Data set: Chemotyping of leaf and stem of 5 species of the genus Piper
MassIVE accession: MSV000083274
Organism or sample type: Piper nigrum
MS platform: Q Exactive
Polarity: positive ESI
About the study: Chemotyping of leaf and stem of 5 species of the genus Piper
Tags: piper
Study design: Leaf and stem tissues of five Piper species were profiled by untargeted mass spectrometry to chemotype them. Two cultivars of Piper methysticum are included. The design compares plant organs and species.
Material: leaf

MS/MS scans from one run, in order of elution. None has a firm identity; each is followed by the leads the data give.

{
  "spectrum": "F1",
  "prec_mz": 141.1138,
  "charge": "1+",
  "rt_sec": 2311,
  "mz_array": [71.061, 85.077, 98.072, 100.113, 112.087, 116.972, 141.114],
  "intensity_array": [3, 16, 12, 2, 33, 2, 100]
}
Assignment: Likely Methenamine, C1N2CN3CN1CN(C2)C3 (C6H12N4, [M+H]+). Class: Diazinanes. Confidence 0.73.
Peaks: m/z 71.061 C3H7N2+ (loss of C3H6N2); m/z 85.077 C4H9N2+ (loss of C2H4N2); m/z 98.072 C4H8N3+ (loss of C2H5N); m/z 112.087 C5H10N3+ (loss of CH3N); m/z 141.114 C6H13N4+ (precursor)
Possible structures for C6H12N4 [M+H]+ (probability): Methenamine, C1N2CN3CN1CN(C2)C3 (73%); something else (27%)

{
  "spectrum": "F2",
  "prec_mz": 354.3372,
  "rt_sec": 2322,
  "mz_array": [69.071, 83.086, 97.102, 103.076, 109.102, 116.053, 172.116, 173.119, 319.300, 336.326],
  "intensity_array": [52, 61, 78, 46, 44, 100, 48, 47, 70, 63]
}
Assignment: Tentative composition C22H44NO2+. Confidence 0.83.
Peaks: m/z 69.071 C5H9+; m/z 83.086 C6H11+; m/z 97.102 C7H13+; m/z 103.076 C5H11O2+; m/z 109.102 C8H13+; m/z 319.300 C22H39O+ (loss of H2O + NH3)

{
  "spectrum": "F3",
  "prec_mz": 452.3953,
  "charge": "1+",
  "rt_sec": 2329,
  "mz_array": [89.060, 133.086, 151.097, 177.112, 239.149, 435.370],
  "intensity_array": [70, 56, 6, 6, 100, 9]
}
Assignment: [M+NH4]+ of C24H50O6; a weak lead is CCCCCCCCCCCCCCOCCOCCOCCOCCOCCO or something close to it. Class: Organooxygen compounds. Confidence 0.60.
Peaks: m/z 151.097 C6H15O4+; m/z 239.149 C10H23O6+; m/z 435.370 C24H51O6+ (loss of NH3)
Possible structures for C24H50O6 [M+NH4]+ (probability): CCCCCCCCCCCCCCOCCOCCOCCOCCOCCO (60%); something else (40%)

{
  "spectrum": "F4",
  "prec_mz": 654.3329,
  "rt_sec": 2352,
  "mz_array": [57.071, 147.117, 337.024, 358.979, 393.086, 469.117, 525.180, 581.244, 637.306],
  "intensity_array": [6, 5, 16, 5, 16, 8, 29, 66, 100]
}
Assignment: [M+NH4]+ of C33H50O8P2; best candidate, uncertain: CC(C)(C)c1ccc(OP2(=O)OCC3(CO2)COP(=O)(Oc2ccc(C(C)(C)C)cc2C(C)(C)C)OC3)c(C(C)(C)C)c1. Confidence 0.62.
Peaks: m/z 57.071 C4H9+; m/z 147.117 C11H15+; m/z 337.024 C11H15O8P2+; m/z 393.086 C15H23O8P2+; m/z 525.180 C25H35O8P2+; m/z 581.244 C29H43O8P2+ (loss of C4H11N); m/z 637.306 C33H51O8P2+ (loss of NH3)
Possible structures for C33H50O8P2 [M+NH4]+ (probability): CC(C)(C)c1ccc(OP2(=O)OCC3(CO2)COP(=O)(Oc2ccc(C(C)(C)C)cc2C(C)(C)C)OC3)c(C(C)(C)C)c1 (62%); something else (38%)

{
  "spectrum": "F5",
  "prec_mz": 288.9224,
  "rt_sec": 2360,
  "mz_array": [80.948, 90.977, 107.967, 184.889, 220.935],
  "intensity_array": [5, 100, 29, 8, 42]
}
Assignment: Reads as inorganic or metal-containing ion. Confidence 0.80.

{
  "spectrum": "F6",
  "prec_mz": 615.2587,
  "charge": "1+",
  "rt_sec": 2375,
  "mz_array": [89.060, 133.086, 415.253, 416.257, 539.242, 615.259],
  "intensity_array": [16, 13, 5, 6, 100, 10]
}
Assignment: Fragments with one fitting formula: 133.086 C6H13O3+, 89.060 C4H9O2+.

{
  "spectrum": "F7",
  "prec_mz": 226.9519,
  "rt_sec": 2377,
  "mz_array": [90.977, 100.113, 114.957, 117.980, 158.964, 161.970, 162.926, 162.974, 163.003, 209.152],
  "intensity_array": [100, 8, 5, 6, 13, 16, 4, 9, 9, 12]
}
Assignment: Reads as inorganic or metal-containing ion. Confidence 0.80.

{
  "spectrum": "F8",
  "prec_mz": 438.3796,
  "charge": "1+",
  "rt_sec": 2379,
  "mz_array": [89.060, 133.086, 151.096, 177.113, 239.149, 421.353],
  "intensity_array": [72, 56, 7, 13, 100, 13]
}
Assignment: C23H52NO6+; most likely C23H48O6 as [M+NH4]+. No structure assigned. Class: Organooxygen compounds. Confidence 0.88.
Peaks: m/z 151.096 C6H15O4+; m/z 239.149 C10H23O6+; m/z 421.353 C23H49O6+ (loss of NH3)
Possible structures for C23H48O6 [M+NH4]+ (probability): 2-[2-[2-[2-(2-tridecoxyethoxy)ethoxy]ethoxy]ethoxy]ethanol, CCCCCCCCCCCCCOCCOCCOCCOCCOCCO (20%); CCCCCCCCCCCC(C)OCCOCCOCCOCCOCCO (in silico) (11%); something else (69%)

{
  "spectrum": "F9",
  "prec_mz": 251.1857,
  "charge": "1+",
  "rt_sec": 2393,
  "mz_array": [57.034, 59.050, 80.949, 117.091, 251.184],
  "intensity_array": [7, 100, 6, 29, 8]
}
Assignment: [M+H]+ of C12H26O5; a weak lead is Tetrapropylene glycol, CC(O)COC(C)COC(C)COC(C)CO or something close to it. Class: Organooxygen compounds. Confidence 0.51.
Peaks: m/z 57.034 C3H5O+; m/z 59.050 C3H7O+; m/z 117.091 C6H13O2+; m/z 251.184 C12H27O5+ (precursor)
Possible structures for C12H26O5 [M+H]+ (probability): Tetrapropylene glycol, CC(O)COC(C)COC(C)COC(C)CO (32%); CC(O)COCC(C)OC(C)COCC(C)O (7%); 1-[2-[2-(2-hydroxypropoxy)propoxy]propoxy]propan-2-ol, CC(O)COCC(C)OCC(C)OCC(C)O (6%); 3-[3-[3-(3-hydroxypropoxy)propoxy]propoxy]propan-1-ol, OCCCOCCCOCCCOCCCO (4%); something else (51%)

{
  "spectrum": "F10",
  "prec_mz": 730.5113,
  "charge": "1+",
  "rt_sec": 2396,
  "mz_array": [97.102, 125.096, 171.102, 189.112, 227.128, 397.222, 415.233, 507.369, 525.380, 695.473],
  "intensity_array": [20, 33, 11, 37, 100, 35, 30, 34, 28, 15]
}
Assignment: Tentative formulas, best first: C39H72NO11+, score 0.85. Assuming C39H72NO11+: main product ions: 695.473 C39H67O10+, 525.380 C30H53O7+, 507.369 C30H51O6+, 415.233 C21H35O8+, 397.222 C21H33O7+, 227.128 C12H19O4+, 189.112 C9H17O4+, 171.102 C9H15O3+, 125.096 C8H13O+, 97.102 C7H13+.

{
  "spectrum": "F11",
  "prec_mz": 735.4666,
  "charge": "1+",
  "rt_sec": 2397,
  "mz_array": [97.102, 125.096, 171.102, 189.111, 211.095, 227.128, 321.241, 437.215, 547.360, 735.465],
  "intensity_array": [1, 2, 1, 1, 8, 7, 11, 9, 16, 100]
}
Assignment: Tentative composition C39H68NaO11+. Confidence 0.51.
Peaks: m/z 97.102 C7H13+; m/z 125.096 C8H13O+; m/z 171.102 C9H15O3+; m/z 211.095 C9H16NaO4+; m/z 227.128 C12H19O4+; m/z 321.241 C18H34NaO3+; m/z 437.215 C21H34NaO8+; m/z 547.360 C30H52NaO7+; m/z 735.465 C39H68NaO11+ (precursor)

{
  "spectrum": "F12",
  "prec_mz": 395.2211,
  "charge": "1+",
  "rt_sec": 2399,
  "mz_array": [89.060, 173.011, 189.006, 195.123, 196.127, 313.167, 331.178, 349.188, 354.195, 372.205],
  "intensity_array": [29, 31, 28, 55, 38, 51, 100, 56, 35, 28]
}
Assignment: Fragments with one fitting formula: 89.060 C4H9O2+.

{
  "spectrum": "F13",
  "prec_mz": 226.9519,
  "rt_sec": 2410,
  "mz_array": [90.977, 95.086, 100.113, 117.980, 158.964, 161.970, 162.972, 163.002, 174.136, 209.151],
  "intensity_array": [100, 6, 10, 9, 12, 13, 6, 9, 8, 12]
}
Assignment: Reads as inorganic or metal-containing ion. A better scan would help confirm this. Confidence 0.78.

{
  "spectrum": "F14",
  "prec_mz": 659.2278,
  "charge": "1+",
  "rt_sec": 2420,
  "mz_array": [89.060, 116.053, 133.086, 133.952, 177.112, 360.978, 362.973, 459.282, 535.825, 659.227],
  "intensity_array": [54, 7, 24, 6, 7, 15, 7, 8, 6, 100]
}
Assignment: Fragments with one fitting formula: 133.086 C6H13O3+, 89.060 C4H9O2+.

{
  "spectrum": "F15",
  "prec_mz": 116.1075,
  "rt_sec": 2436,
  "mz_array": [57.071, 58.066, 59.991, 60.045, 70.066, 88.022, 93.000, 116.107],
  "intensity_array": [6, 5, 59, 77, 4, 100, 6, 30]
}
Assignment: Ion formula C6H14NO+; adduct and structure open. Much of the strong signal is not assigned to this ion.

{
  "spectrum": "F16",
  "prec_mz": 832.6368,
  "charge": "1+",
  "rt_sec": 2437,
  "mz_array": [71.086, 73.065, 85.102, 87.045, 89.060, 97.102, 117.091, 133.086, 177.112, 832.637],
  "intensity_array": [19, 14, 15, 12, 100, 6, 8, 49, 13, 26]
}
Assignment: [M+NH4]+ of C42H86O14; a weak lead is CCCCCCCCCCCCCCCCOCCOCCOCCOCCOCCOCCOCCOCCOCCOCCOCCOCCOCCO or something close to it. Class: Organooxygen compounds. Confidence 0.57.
Peaks: m/z 71.086 C5H11+; m/z 73.065 C4H9O+; m/z 85.102 C6H13+; m/z 87.045 C4H7O2+; m/z 89.060 C4H9O2+; m/z 97.102 C7H13+; m/z 117.091 C6H13O2+; m/z 133.086 C6H13O3+; m/z 177.112 C8H17O4+; m/z 832.637 C42H90NO14+ (precursor)
Possible structures for C42H86O14 [M+NH4]+ (probability): CCCCCCCCCCCCCCCCOCCOCCOCCOCCOCCOCCOCCOCCOCCOCCOCCOCCOCCO (57%); something else (43%)

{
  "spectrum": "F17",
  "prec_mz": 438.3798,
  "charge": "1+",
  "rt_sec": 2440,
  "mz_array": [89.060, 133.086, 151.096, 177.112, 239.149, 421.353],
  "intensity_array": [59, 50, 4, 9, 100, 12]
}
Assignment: C23H52NO6+; most likely C23H48O6 as [M+NH4]+. No structure assigned. Class: Organooxygen compounds. Confidence 0.88.
Peaks: m/z 151.096 C6H15O4+; m/z 239.149 C10H23O6+; m/z 421.353 C23H49O6+ (loss of NH3)
Possible structures for C23H48O6 [M+NH4]+ (probability): 2-[2-[2-[2-(2-tridecoxyethoxy)ethoxy]ethoxy]ethoxy]ethanol, CCCCCCCCCCCCCOCCOCCOCCOCCOCCO (20%); CCCCCCCCCCCC(C)OCCOCCOCCOCCOCCO (in silico) (11%); something else (69%)

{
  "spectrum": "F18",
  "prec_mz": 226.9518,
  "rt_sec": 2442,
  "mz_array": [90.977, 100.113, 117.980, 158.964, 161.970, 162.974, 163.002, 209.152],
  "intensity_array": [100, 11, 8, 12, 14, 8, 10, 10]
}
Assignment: Reads as inorganic or metal-containing ion. Confidence 0.80.

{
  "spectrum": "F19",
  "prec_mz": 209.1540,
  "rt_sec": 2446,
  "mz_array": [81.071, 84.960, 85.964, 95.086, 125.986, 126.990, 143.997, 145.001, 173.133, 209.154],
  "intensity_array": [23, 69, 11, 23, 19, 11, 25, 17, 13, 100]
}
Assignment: Ion formula C13H21O2+; adduct and structure open.

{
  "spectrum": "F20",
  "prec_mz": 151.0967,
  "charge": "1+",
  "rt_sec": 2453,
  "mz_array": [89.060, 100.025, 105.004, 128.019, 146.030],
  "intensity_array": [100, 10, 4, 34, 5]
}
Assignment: Likely Triethylene glycol, OCCOCCOCCO (C6H14O4, [M+H]+). Class: Organooxygen compounds. Confidence 0.80.
Peaks: m/z 89.060 C4H9O2+ (*CCOCCO)
Possible structures for C6H14O4 [M+H]+ (probability): Triethylene glycol, OCCOCCOCCO (80%); something else (20%)

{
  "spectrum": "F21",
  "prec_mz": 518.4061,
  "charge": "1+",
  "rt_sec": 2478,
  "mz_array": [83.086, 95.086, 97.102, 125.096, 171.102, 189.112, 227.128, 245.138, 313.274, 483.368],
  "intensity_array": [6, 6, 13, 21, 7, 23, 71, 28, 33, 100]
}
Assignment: Tentative composition C28H56NO7+.
Peaks: m/z 83.086 C6H11+; m/z 95.086 C7H11+; m/z 97.102 C7H13+; m/z 125.096 C8H13O+; m/z 171.102 C9H15O3+; m/z 189.112 C9H17O4+; m/z 227.128 C12H19O4+; m/z 245.138 C12H21O5+; m/z 313.274 C19H37O3+; m/z 483.368 C28H51O6+ (loss of H2O + NH3)

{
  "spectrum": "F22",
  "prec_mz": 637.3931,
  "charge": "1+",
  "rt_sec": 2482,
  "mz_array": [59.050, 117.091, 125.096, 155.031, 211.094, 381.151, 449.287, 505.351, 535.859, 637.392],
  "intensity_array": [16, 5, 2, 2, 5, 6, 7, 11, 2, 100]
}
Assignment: Mass differences fit C5H8O4 to 505.351. Fragments with one fitting formula: 125.096 C8H13O+, 117.091 C6H13O2+.

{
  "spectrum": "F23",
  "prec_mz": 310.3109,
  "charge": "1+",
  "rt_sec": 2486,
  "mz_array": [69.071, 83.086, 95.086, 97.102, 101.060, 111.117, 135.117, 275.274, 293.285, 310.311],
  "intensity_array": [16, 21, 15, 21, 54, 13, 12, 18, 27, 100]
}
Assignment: Ion formula C20H40NO+; adduct and structure open. Confidence 1.00.
Peaks: m/z 69.071 C5H9+; m/z 83.086 C6H11+; m/z 95.086 C7H11+; m/z 97.102 C7H13+; m/z 111.117 C8H15+; m/z 135.117 C10H15+; m/z 275.274 C20H35+ (loss of H2O + NH3); m/z 293.285 C20H37O+ (loss of NH3); m/z 310.311 C20H40NO+ (precursor)

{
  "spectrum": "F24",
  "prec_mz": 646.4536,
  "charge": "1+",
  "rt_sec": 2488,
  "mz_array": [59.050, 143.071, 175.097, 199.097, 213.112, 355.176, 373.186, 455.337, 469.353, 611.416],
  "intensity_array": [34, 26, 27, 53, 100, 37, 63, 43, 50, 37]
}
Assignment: Tentative composition C34H64NO10+.
Peaks: m/z 59.050 C3H7O+; m/z 143.071 C7H11O3+; m/z 175.097 C8H15O4+; m/z 199.097 C10H15O4+; m/z 213.112 C11H17O4+; m/z 355.176 C18H27O7+; m/z 373.186 C18H29O8+; m/z 455.337 C26H47O6+; m/z 469.353 C27H49O6+; m/z 611.416 C34H59O9+ (loss of H2O + NH3)

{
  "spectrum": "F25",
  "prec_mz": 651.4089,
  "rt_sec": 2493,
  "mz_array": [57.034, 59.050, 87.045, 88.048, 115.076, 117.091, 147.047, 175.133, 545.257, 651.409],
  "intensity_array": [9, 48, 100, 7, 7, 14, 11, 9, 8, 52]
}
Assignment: Fragments with one fitting formula: 117.091 C6H13O2+, 115.076 C6H11O2+, 87.045 C4H7O2+.

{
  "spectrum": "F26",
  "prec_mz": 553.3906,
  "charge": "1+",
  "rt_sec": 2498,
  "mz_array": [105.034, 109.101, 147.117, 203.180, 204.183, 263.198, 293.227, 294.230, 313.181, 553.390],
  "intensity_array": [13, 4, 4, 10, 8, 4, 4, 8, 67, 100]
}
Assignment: Fragments with one fitting formula: 109.101 C8H13+. Tentative formulas, best first: C35H53O5+, score 0.33.

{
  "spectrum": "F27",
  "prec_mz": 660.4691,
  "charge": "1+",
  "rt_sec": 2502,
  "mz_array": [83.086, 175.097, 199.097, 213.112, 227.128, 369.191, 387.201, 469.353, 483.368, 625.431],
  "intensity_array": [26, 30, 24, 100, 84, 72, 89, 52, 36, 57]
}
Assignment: Tentative composition C35H66NO10+.
Peaks: m/z 83.086 C6H11+; m/z 175.097 C8H15O4+; m/z 199.097 C10H15O4+; m/z 213.112 C11H17O4+; m/z 227.128 C12H19O4+; m/z 387.201 C19H31O8+; m/z 469.353 C27H49O6+; m/z 483.368 C28H51O6+; m/z 625.431 C35H61O9+ (loss of H2O + NH3)

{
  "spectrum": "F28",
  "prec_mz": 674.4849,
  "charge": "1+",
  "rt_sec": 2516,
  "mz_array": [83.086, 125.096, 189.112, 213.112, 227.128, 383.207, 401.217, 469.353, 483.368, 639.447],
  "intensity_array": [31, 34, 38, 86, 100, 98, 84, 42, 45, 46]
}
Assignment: Tentative composition C36H68NO10+.
Peaks: m/z 83.086 C6H11+; m/z 125.096 C8H13O+; m/z 189.112 C9H17O4+; m/z 213.112 C11H17O4+; m/z 227.128 C12H19O4+; m/z 401.217 C20H33O8+; m/z 469.353 C27H49O6+; m/z 483.368 C28H51O6+; m/z 639.447 C36H63O9+ (loss of H2O + NH3)

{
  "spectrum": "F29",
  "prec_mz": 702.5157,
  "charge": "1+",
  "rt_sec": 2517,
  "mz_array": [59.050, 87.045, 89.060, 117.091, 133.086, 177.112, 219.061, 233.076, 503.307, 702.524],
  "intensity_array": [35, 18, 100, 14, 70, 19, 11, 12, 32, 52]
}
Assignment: Fragments with one fitting formula: 133.086 C6H13O3+, 117.091 C6H13O2+, 89.060 C4H9O2+, 87.045 C4H7O2+.

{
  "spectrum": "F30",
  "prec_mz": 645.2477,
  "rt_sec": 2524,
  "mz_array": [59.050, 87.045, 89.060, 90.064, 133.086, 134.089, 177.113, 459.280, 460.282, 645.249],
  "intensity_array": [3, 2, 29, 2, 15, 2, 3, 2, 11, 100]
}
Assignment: Fragments with one fitting formula: 133.086 C6H13O3+, 89.060 C4H9O2+.
